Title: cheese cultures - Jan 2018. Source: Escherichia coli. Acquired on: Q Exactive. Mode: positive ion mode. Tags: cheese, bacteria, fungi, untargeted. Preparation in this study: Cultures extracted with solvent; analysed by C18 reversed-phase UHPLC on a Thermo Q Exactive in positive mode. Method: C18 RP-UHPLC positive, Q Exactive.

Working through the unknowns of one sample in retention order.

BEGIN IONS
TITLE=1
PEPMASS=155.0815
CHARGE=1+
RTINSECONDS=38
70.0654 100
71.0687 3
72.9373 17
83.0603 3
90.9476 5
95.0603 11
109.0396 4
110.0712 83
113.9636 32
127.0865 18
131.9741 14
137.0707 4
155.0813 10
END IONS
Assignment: Tentatively Cyclo-prolylglycine, O=C1NCC(=O)N2CCCC12 or a related isomer (C7H10N2O2, [M+H]+).

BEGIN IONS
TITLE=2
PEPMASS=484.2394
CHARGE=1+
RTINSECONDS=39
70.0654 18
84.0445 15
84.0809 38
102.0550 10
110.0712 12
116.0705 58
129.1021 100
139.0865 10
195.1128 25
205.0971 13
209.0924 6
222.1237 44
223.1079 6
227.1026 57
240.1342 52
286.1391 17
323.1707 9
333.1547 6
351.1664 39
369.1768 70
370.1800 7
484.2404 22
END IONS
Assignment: C21H34N5O8+; most likely C21H33N5O8 as [M+H]+. No structure assigned.
Candidates, with the chance of each: NCCCCC(NC(=O)C1CCC(=O)N1)C(=O)NC(CCC(=O)O)C(=O)N1CCCC1C(=O)O as [M+H]+ (in silico), p=0.07; NCCCCC(NC(=O)C(N)CCC(=O)O)C(=O)NC(CCC(=O)O)C(=O)N1CCCC1C(=O)O as [M+H-H2O]+ (in silico), p=0.05; none of these, p=0.88
Assigned peaks: 70.0654 C4H8N+; 84.0445 C4H6NO+; 84.0809 C5H10N+; 102.0550 C4H8NO2+; 110.0712 C5H8N3+; 116.0705 C5H10NO2+; 129.1021 C6H13N2O+; 139.0865 C7H11N2O+; 195.1128 C10H15N2O2+; 205.0971 C11H13N2O2+; 209.0924 C10H13N2O3+; 222.1237 C11H16N3O2+; 223.1079 C11H15N2O3+; 227.1026 C10H15N2O4+; 240.1342 C11H18N3O3+; 286.1391 C12H20N3O5+; 351.1664 C16H23N4O5+; 369.1768 C16H25N4O6+; 484.2404 precursor

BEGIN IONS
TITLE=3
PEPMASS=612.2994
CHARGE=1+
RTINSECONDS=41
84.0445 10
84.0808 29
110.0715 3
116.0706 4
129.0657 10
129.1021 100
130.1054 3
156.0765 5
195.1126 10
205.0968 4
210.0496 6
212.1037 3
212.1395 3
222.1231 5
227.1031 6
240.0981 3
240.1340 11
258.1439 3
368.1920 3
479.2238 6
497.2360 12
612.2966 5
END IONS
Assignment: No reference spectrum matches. No formula scored well. By mass alone: 156.0765 C6H10N3O2+, 129.1021 C6H13N2O+, 129.0657 C5H9N2O2+, 84.0808 C5H10N+, 84.0445 C4H6NO+.

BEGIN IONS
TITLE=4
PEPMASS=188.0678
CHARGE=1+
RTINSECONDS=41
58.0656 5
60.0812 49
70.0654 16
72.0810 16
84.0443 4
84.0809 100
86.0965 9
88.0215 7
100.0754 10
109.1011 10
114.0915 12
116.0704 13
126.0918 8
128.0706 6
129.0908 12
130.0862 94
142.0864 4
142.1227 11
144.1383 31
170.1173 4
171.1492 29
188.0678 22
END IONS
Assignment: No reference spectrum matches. No formula scored well. By mass alone: 116.0704 C5H10NO2+, 100.0754 C5H10NO+, 84.0809 C5H10N+, 70.0654 C4H8N+, 60.0812 C3H10N+, 58.0656 C3H8N+.

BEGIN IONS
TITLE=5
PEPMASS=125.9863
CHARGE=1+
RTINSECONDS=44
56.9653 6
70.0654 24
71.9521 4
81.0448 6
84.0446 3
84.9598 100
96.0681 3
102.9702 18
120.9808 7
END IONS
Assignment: Likely calcium adduct ion: CaC3H4NO2+.

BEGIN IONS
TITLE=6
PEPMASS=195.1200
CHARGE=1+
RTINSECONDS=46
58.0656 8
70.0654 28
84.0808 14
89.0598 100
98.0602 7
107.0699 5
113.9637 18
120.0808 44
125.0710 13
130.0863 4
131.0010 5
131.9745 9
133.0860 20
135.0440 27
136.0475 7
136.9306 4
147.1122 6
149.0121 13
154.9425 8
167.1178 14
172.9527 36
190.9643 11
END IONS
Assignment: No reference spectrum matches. No formula scored well. By mass alone: 147.1122 C6H15N2O2+, 98.0602 C5H8NO+, 84.0808 C5H10N+, 70.0654 C4H8N+.

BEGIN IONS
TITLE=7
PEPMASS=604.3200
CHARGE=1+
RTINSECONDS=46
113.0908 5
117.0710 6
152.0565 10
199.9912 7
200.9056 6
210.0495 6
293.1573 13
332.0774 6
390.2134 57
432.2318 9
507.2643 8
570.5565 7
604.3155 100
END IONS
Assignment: C25H43N9NaO7+; most likely C25H43N9O7 as [M+Na]+. No structure assigned. This ion alone may not settle the call.
Assigned peaks: 152.0565 C5H6N5O+; 199.9912 C3H3N3NaO6+; 210.0495 C7H5N7Na+; 390.2134 C19H28N5O4+; 507.2643 C20H36N8NaO6+; 604.3155 precursor

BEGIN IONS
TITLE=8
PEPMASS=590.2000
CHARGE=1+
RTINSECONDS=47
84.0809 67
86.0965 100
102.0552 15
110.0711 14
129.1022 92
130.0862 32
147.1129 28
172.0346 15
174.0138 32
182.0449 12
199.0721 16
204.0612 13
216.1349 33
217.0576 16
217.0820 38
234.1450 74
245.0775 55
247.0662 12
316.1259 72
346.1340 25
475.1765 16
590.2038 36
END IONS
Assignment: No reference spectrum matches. No formula scored well. By mass alone: 147.1129 C6H15N2O2+, 130.0862 C6H12NO2+, 129.1022 C6H13N2O+, 110.0711 C5H8N3+, 102.0552 C4H8NO2+, 86.0965 C5H12N+, 84.0809 C5H10N+.
